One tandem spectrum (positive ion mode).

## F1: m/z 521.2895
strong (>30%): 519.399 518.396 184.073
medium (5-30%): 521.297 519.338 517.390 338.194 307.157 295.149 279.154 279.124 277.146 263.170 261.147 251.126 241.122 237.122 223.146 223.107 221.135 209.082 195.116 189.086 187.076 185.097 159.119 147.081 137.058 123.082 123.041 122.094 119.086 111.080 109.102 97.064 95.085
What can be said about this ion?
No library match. No formula scored well. By mass alone: 119.086 C9H11+, 109.102 C8H13+. Eluted at 5.1 min.

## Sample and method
Organism: Westerdykella centenaria
Mass spectrometer: impact HD
Preparation in this study: Fungi grown on Cheerios-based solid medium, extracted, and analysed by LC-MS/MS on a Bruker impact HD QTOF.
Study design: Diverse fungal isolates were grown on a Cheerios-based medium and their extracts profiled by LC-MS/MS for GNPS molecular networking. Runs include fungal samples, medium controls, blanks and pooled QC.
Medium: Cheerios-based medium
Material: fungal culture extract
Dataset: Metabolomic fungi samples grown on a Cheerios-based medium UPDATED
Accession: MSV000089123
